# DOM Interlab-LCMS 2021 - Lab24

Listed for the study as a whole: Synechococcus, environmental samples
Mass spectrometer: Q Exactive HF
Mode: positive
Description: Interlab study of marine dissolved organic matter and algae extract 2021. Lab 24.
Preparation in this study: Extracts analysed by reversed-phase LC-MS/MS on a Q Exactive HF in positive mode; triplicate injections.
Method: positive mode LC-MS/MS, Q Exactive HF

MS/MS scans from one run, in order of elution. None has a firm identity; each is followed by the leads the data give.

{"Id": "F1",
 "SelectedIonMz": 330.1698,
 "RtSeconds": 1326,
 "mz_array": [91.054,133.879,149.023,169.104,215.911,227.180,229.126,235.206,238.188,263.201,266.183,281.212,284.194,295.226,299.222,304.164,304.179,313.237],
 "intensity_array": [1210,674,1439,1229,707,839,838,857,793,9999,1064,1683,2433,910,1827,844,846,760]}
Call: Ion formula C19H24NO4+; adduct and structure open. A better scan would help confirm this. Some main peaks are unassigned, so the spectrum may be mixed.

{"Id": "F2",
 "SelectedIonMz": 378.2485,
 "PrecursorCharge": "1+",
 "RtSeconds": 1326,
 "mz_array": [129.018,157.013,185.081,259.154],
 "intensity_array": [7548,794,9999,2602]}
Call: Likely Tributyl citrate, CCCCOC(=O)CC(O)(CC(=O)OCCCC)C(=O)OCCCC (C18H32O7, [M+NH4]+).
Annotated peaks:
  m/z 129.018 C5H5O4+
  m/z 157.013 C6H5O5+
  m/z 185.081 C9H13O4+ (C9H23NO3 lost)
  m/z 259.154 C13H23O5+ (C5H13NO2 lost)
Possible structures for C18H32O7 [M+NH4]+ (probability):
  Tributyl citrate, CCCCOC(=O)CC(O)(CC(=O)OCCCC)C(=O)OCCCC 0.71
  tris(2-methylpropyl) 2-hydroxypropane-1,2,3-tricarboxylate, CC(C)COC(=O)CC(O)(CC(=O)OCC(C)C)C(=O)OCC(C)C 0.05
  dibutyl 2-(1-butylperoxyethenyl)-2-hydroxybutanedioate, C=C(OOCCCC)C(O)(CC(=O)OCCCC)C(=O)OCCCC 0.03
  none of these 0.21

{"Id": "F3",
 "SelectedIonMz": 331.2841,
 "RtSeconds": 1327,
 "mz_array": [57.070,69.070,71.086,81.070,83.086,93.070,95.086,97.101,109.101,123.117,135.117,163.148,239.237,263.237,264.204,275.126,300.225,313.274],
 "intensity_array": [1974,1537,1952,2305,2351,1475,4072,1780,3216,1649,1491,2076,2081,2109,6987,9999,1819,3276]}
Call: Likely formula C19H38O4 ([M+H]+, ion C19H39O4+).
Annotated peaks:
  m/z 57.070 C4H9+
  m/z 69.070 C5H9+
  m/z 71.086 C5H11+
  m/z 81.070 C6H9+
  m/z 83.086 C6H11+
  m/z 93.070 C7H9+
  m/z 95.086 C7H11+
  m/z 97.101 C7H13+
  m/z 109.101 C8H13+
  m/z 123.117 C9H15+
  m/z 135.117 C10H15+ (C9H24O4 lost)
  m/z 163.148 C12H19+ (C7H20O4 lost)
  m/z 239.237 C16H31O+ (C3H8O3 lost)
  m/z 263.237 C18H31O+ (CH8O3 lost)
  m/z 313.274 C19H37O3+ (H2O lost)

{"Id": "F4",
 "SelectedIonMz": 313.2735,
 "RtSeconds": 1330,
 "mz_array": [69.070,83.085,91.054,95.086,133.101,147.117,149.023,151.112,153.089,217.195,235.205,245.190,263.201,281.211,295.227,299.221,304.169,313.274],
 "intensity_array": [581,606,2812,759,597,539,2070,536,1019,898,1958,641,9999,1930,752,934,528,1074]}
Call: Ion formula probably C19H37O3+. This ion alone may not settle the call. Some main peaks are unassigned, so the spectrum may be mixed.

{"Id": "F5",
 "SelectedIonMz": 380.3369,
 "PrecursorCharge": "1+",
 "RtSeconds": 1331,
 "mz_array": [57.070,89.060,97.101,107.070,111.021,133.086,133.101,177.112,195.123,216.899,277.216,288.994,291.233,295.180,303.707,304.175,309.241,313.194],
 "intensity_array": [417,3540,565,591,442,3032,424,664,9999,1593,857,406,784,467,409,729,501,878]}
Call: [M+NH4]+ of C20H42O5; a weak lead is 3,6,9,12-Tetraoxatetracosan-1-ol, CCCCCCCCCCCCOCCOCCOCCOCCO or something close to it.
Annotated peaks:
  m/z 57.070 C4H9+
  m/z 97.101 C7H13+
  m/z 107.070 C4H11O3+
  m/z 133.101 C10H13+
  m/z 195.123 C8H19O5+ (C12H27N lost)
Possible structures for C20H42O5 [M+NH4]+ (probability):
  3,6,9,12-Tetraoxatetracosan-1-ol, CCCCCCCCCCCCOCCOCCOCCOCCO 0.65
  2-[2-[2-(2-dodecan-2-yloxyethoxy)ethoxy]ethoxy]ethanol, CCCCCCCCCCC(C)OCCOCCOCCOCCO 0.09
  2-[2-[2-(2-dodecan-3-yloxyethoxy)ethoxy]ethoxy]ethanol, CCCCCCCCCC(CC)OCCOCCOCCOCCO 0.06
  none of these 0.20

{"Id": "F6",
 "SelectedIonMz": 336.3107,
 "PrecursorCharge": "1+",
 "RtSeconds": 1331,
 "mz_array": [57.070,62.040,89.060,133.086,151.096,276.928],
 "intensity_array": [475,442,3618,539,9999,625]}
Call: [M+NH4]+ of C18H38O4; probably Triethylene Glycol Monododecyl Ether, CCCCCCCCCCCCOCCOCCOCCO or a near isomer.
Annotated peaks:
  m/z 57.070 C4H9+
  m/z 151.096 C6H15O4+ (C12H27N lost)
Possible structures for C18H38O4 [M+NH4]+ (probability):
  Triethylene Glycol Monododecyl Ether, CCCCCCCCCCCCOCCOCCOCCO 0.76
  2-[2-(2-dodecan-2-yloxyethoxy)ethoxy]ethanol, CCCCCCCCCCC(C)OCCOCCOCCO 0.05
  2-[2-(2-dodecan-3-yloxyethoxy)ethoxy]ethanol, CCCCCCCCCC(CC)OCCOCCOCCO 0.04
  none of these 0.15

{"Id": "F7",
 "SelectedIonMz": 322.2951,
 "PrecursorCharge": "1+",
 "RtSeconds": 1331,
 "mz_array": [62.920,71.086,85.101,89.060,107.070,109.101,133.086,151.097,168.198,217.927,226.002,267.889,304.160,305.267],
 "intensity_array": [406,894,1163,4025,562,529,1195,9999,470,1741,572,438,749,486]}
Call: [M+NH4]+ of C17H36O4; probably 2-[2-(2-undecoxyethoxy)ethoxy]ethanol, CCCCCCCCCCCOCCOCCOCCO or a near isomer.
Annotated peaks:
  m/z 71.086 C5H11+
  m/z 85.101 C6H13+
  m/z 107.070 C4H11O3+
  m/z 109.101 C8H13+
  m/z 151.097 C6H15O4+ (C11H25N lost)
Possible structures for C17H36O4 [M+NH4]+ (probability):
  2-[2-(2-undecoxyethoxy)ethoxy]ethanol, CCCCCCCCCCCOCCOCCOCCO 0.70
  none of these 0.30

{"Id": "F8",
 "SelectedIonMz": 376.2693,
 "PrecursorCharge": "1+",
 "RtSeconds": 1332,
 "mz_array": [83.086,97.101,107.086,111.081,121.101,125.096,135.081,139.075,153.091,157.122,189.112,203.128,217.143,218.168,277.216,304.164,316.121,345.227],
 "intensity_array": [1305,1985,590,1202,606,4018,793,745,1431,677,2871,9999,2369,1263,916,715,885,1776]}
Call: Likely formula C19H34O6 ([M+NH4]+, ion C19H38NO6+).
Annotated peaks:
  m/z 83.086 C6H11+
  m/z 97.101 C7H13+
  m/z 107.086 C8H11+
  m/z 111.081 C7H11O+
  m/z 121.101 C9H13+
  m/z 125.096 C8H13O+
  m/z 135.081 C9H11O+
  m/z 139.075 C8H11O2+
  m/z 153.091 C9H13O2+
  m/z 157.122 C9H17O2+
  m/z 189.112 C9H17O4+ (C10H21NO2 lost)
  m/z 203.128 C10H19O4+ (C9H19NO2 lost)
  m/z 217.143 C11H21O4+ (C8H17NO2 lost)
  m/z 277.216 C18H29O2+ (CH9NO4 lost)
  m/z 345.227 C18H33O6+ (CH5N lost)

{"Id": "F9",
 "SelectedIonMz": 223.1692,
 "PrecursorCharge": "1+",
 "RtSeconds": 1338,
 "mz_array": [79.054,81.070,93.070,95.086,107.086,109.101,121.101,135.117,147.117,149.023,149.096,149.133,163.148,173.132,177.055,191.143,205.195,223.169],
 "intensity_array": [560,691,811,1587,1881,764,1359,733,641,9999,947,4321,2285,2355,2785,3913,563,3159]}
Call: Ion formula C14H23O2+; adduct and structure open.
Annotated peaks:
  m/z 79.054 C6H7+ (C8H16O2 lost)
  m/z 81.070 C6H9+ (C8H14O2 lost)
  m/z 93.070 C7H9+ (C7H14O2 lost)
  m/z 95.086 C7H11+ (C7H12O2 lost)
  m/z 107.086 C8H11+ (C6H12O2 lost)
  m/z 109.101 C8H13+ (C6H10O2 lost)
  m/z 121.101 C9H13+ (C5H10O2 lost)
  m/z 135.117 C10H15+ (C4H8O2 lost)
  m/z 147.117 C11H15+ (C3H8O2 lost)
  m/z 149.096 C10H13O+ (C4H10O lost)
  m/z 149.133 C11H17+ (C3H6O2 lost)
  m/z 163.148 C12H19+ (C2H4O2 lost)
  m/z 173.132 C13H17+ (CH6O2 lost)
  m/z 191.143 C13H19O+ (CH4O lost)
  m/z 223.169 precursor

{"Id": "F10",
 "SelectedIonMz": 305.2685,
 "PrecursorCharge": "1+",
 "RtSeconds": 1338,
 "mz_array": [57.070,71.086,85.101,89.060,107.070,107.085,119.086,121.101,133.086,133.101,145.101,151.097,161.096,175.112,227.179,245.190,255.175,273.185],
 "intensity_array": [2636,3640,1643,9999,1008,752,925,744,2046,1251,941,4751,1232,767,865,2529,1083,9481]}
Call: [M+H]+ of C17H36O4; a weak lead is 2-[2-(2-undecoxyethoxy)ethoxy]ethanol, CCCCCCCCCCCOCCOCCOCCO or something close to it.
Annotated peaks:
  m/z 57.070 C4H9+
  m/z 71.086 C5H11+
  m/z 85.101 C6H13+
  m/z 107.070 C4H11O3+ (C13H26O lost)
  m/z 107.085 C8H11+ (C9H26O4 lost)
  m/z 119.086 C9H11+ (C8H26O4 lost)
  m/z 121.101 C9H13+ (C8H24O4 lost)
  m/z 133.101 C10H13+ (C7H24O4 lost)
  m/z 151.097 C6H15O4+ (C11H22 lost)
Possible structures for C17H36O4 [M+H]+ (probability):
  2-[2-(2-undecoxyethoxy)ethoxy]ethanol, CCCCCCCCCCCOCCOCCOCCO 0.42
  none of these 0.58

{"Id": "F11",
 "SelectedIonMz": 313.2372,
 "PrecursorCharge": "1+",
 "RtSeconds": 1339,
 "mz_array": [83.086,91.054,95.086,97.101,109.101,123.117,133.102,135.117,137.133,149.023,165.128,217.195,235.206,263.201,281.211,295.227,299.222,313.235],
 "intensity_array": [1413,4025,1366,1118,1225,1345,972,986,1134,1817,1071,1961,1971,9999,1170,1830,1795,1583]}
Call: Tentatively the lipid FA 17:2;O2 methyl ester (C18H32O4, [M+H]+).
Annotated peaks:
  m/z 83.086 C6H11+
  m/z 91.054 C7H7+
  m/z 95.086 C7H11+
  m/z 97.101 C7H13+
  m/z 109.101 C8H13+
  m/z 123.117 C9H15+ (C9H18O4 lost)
  m/z 133.102 C10H13+ (C8H20O4 lost)
  m/z 135.117 C10H15+ (C8H18O4 lost)
  m/z 137.133 C10H17+ (C8H16O4 lost)
  m/z 165.128 C11H17O+ (C7H16O3 lost)
  m/z 217.195 C16H25+ (C2H8O4 lost)
  m/z 235.206 C16H27O+ (C2H6O3 lost)
  m/z 263.201 C17H27O2+ (CH6O2 lost)
  m/z 281.211 C17H29O3+ (CH4O lost)
  m/z 295.227 C18H31O3+ (H2O lost)
  m/z 299.222 C17H31O4+ (CH2 lost)
  m/z 313.235 precursor

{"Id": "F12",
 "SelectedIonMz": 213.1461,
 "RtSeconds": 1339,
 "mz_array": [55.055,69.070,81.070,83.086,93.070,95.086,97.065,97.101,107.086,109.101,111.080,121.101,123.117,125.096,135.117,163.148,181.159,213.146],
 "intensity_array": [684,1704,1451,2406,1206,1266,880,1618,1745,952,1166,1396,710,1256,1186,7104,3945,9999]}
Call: Ion formula probably C10H22NaO3+.
Annotated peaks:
  m/z 55.055 C4H7+ (C6H15NaO3 lost)
  m/z 69.070 C5H9+ (C5H13NaO3 lost)
  m/z 81.070 C6H9+ (C4H13NaO3 lost)
  m/z 83.086 C6H11+ (C4H11NaO3 lost)
  m/z 93.070 C7H9+ (C3H13NaO3 lost)
  m/z 95.086 C7H11+ (C3H11NaO3 lost)
  m/z 97.065 C6H9O+ (C4H13NaO2 lost)
  m/z 97.101 C7H13+ (C3H9NaO3 lost)
  m/z 107.086 C8H11+ (C2H11NaO3 lost)
  m/z 109.101 C8H13+ (C2H9NaO3 lost)
  m/z 111.080 C7H11O+ (C3H11NaO2 lost)
  m/z 121.101 C9H13+ (CH9NaO3 lost)
  m/z 123.117 C9H15+ (CH7NaO3 lost)
  m/z 125.096 C8H13O+ (C2H9NaO2 lost)
  m/z 135.117 C10H15+ (H7NaO3 lost)
  m/z 213.146 precursor

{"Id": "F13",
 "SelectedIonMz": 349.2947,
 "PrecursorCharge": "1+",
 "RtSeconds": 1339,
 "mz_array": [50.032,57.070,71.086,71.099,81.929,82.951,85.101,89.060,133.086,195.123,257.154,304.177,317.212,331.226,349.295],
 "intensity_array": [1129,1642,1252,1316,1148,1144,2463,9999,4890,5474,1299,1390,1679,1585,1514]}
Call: [M+H]+ of C19H40O5; a weak lead is 2-[2-[2-(2-undecoxyethoxy)ethoxy]ethoxy]ethanol, CCCCCCCCCCCOCCOCCOCCOCCO or something close to it.
Annotated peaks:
  m/z 57.070 C4H9+
  m/z 71.086 C5H11+
  m/z 85.101 C6H13+
  m/z 195.123 C8H19O5+ (C11H22 lost)
  m/z 349.295 precursor
Possible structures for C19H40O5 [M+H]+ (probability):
  2-[2-[2-(2-undecoxyethoxy)ethoxy]ethoxy]ethanol, CCCCCCCCCCCOCCOCCOCCOCCO 0.69
  none of these 0.31

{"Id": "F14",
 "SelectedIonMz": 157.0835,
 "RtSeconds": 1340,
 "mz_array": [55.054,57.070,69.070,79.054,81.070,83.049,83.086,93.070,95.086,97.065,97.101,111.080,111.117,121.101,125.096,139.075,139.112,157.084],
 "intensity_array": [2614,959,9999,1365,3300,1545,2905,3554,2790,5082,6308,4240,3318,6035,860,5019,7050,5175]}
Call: Likely formula C6H14O3 ([M+Na]+, ion C6H14NaO3+).

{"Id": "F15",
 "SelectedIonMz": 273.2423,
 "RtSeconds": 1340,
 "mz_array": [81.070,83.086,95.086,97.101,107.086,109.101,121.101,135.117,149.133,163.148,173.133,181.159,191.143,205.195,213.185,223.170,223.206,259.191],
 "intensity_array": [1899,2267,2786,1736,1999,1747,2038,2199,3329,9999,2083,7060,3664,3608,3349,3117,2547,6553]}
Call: Likely formula C16H32O3 ([M+H]+, ion C16H33O3+).

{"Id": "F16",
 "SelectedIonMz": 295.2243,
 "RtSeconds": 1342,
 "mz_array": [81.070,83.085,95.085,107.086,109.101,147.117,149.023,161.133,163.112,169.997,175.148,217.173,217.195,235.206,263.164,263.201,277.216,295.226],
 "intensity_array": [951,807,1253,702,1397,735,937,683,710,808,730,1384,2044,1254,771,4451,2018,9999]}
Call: Likely formula C16H32O3 ([M+Na]+, ion C16H32NaO3+). This ion alone may not settle the call.
Annotated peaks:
  m/z 81.070 C6H9+
  m/z 83.085 C6H11+
  m/z 95.085 C7H11+
  m/z 107.086 C8H11+ (C8H21NaO3 lost)
  m/z 109.101 C8H13+ (C8H19NaO3 lost)
  m/z 147.117 C11H15+ (C5H17NaO3 lost)
  m/z 161.133 C12H17+ (C4H15NaO3 lost)
  m/z 175.148 C13H19+ (C3H13NaO3 lost)
  m/z 217.195 C16H25+ (H7NaO3 lost)
  m/z 235.206 C16H27O+ (H5NaO2 lost)
  m/z 295.226 precursor

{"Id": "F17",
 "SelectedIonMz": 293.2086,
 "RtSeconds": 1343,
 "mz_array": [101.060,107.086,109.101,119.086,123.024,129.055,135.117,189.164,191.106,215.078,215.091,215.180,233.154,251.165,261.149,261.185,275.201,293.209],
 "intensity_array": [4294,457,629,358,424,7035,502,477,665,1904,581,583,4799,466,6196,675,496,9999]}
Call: Ion formula C16H30NaO3+; adduct and structure open. This ion alone may not settle the call.

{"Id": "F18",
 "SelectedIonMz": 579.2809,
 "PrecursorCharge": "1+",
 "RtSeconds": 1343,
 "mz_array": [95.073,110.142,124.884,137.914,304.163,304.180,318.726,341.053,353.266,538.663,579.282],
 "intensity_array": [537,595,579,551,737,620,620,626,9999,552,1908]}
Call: Tentatively the lipid SQMG 16:0 (C25H48O11S, [M+Na]+).
Annotated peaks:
  m/z 341.053 C11H17O10S+
  m/z 353.266 C19H38NaO4+
  m/z 579.282 precursor

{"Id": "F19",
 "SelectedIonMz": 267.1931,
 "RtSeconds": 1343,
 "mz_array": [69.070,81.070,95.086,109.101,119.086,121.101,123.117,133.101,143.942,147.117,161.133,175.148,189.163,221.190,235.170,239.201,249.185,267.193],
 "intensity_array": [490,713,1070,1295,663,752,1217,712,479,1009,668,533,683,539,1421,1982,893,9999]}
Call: Likely formula C14H28O3 ([M+Na]+, ion C14H28NaO3+). This ion alone may not settle the call.
Annotated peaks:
  m/z 69.070 C5H9+ (C9H19NaO3 lost)
  m/z 81.070 C6H9+ (C8H19NaO3 lost)
  m/z 95.086 C7H11+ (C7H17NaO3 lost)
  m/z 109.101 C8H13+ (C6H15NaO3 lost)
  m/z 119.086 C9H11+ (C5H17NaO3 lost)
  m/z 121.101 C9H13+ (C5H15NaO3 lost)
  m/z 123.117 C9H15+ (C5H13NaO3 lost)
  m/z 133.101 C10H13+ (C4H15NaO3 lost)
  m/z 147.117 C11H15+ (C3H13NaO3 lost)
  m/z 161.133 C12H17+ (C2H11NaO3 lost)
  m/z 175.148 C13H19+ (CH9NaO3 lost)
  m/z 189.163 C14H21+ (H7NaO3 lost)
  m/z 267.193 precursor

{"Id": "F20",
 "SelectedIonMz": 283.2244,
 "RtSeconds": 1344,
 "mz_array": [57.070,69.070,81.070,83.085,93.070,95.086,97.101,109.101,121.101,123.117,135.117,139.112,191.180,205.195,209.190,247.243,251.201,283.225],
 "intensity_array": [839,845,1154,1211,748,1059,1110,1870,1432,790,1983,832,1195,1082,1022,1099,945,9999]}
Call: Small ions: 83.085 C6H11+, 81.070 C6H9+, 69.070 C5H9+, 57.070 C4H9+.

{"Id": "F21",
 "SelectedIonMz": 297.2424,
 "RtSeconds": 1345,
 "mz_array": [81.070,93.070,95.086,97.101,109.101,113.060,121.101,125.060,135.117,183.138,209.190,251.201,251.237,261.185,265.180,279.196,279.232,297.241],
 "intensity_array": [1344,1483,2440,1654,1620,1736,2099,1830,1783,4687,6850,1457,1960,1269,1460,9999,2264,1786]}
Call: Ion formula C18H33O3+; adduct and structure open.
Annotated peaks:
  m/z 81.070 C6H9+
  m/z 93.070 C7H9+
  m/z 95.086 C7H11+
  m/z 97.101 C7H13+
  m/z 109.101 C8H13+ (C10H20O3 lost)
  m/z 113.060 C6H9O2+ (C12H24O lost)
  m/z 121.101 C9H13+ (C9H20O3 lost)
  m/z 125.060 C7H9O2+ (C11H24O lost)
  m/z 135.117 C10H15+ (C8H18O3 lost)
  m/z 183.138 C11H19O2+ (C7H14O lost)
  m/z 209.190 C14H25O+ (C4H8O2 lost)
  m/z 251.201 C16H27O2+ (C2H6O lost)
  m/z 251.237 C17H31O+ (CH2O2 lost)
  m/z 279.232 C18H31O2+ (H2O lost)
  m/z 297.241 precursor

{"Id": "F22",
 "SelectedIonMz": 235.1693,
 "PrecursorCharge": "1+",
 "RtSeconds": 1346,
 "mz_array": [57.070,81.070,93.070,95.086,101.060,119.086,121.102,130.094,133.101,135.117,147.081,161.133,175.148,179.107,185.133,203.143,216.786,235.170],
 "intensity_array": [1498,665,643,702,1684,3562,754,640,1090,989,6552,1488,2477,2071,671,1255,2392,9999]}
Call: Likely formula C15H22O2 ([M+H]+, ion C15H23O2+).
Annotated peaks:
  m/z 57.070 C4H9+ (C11H14O2 lost)
  m/z 81.070 C6H9+ (C9H14O2 lost)
  m/z 93.070 C7H9+ (C8H14O2 lost)
  m/z 95.086 C7H11+ (C8H12O2 lost)
  m/z 101.060 C5H9O2+ (C10H14 lost)
  m/z 119.086 C9H11+ (C6H12O2 lost)
  m/z 121.102 C9H13+ (C6H10O2 lost)
  m/z 133.101 C10H13+ (C5H10O2 lost)
  m/z 135.117 C10H15+ (C5H8O2 lost)
  m/z 147.081 C10H11O+ (C5H12O lost)
  m/z 161.133 C12H17+ (C3H6O2 lost)
  m/z 175.148 C13H19+ (C2H4O2 lost)
  m/z 179.107 C11H15O2+ (C4H8 lost)
  m/z 185.133 C14H17+ (CH6O2 lost)
  m/z 203.143 C14H19O+ (CH4O lost)
  m/z 235.170 precursor

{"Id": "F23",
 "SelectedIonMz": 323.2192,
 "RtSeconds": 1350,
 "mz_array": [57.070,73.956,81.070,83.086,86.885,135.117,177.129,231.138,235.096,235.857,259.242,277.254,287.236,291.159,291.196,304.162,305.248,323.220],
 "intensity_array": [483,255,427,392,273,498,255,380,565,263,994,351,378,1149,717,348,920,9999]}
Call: Ion formula C17H32NaO4+; adduct and structure open. This ion alone may not settle the call.

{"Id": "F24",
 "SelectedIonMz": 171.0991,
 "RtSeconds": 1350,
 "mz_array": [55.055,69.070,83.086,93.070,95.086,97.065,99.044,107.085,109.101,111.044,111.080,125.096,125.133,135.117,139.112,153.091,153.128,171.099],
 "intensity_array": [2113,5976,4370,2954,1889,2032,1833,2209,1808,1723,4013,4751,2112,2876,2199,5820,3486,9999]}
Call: Small ions: 111.044 C6H7O2+, 99.044 C5H7O2+, 97.065 C6H9O+.

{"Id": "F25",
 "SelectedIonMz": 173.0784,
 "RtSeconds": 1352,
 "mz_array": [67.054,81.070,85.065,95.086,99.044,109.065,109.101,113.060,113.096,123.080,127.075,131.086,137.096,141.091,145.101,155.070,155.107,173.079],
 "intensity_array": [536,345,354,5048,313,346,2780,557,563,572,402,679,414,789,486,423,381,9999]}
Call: Ion formula probably C6H14NaO4+. This spectrum alone may not be enough to confirm it.
